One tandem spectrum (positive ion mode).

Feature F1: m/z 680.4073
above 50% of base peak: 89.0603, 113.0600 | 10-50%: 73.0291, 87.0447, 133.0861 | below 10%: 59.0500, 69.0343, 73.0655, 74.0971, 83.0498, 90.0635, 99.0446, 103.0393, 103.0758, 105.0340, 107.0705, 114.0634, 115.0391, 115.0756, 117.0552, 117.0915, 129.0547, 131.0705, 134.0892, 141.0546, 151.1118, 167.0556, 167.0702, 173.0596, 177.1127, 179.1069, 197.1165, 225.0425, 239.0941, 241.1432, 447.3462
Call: C29H62NO16+; most likely C29H58O16 as [M+NH4]+. No structure assigned. This scan alone may not settle the call. Retention time: 5.2 min.
Structure candidates for C29H58O16 [M+NH4]+, most likely first: O=COCCOCCOCCOCCOCCOCCOCCOCCOCCOCCOCCOCCOCCOCCO (in silico) 0.13 | O=C(O)CCOCCOCCOCCOCCOCCOCCOCCOCCOCCOCCOCCOCCOCCO 0.05 | COC(=O)COCCOCCOCCOCCOCCOCCOCCOCCOCCOCCOCCOCCOCCO 0.03 | not listed 0.79
Annotated peaks: 115.0391: C5H7O3+ | 113.0600: C6H9O2+ | 105.0340: C7H5O+ | 99.0446: C5H7O2+ | 89.0603: C4H9O2+ | 87.0447: C4H7O2+ | 73.0291: C3H5O2+ | 69.0343: C4H5O+ | 59.0500: C3H7O+

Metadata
Sample origin: Theonella swinhoei
MS platform: Q Exactive
Run details: strain: yellow chemotype
Study: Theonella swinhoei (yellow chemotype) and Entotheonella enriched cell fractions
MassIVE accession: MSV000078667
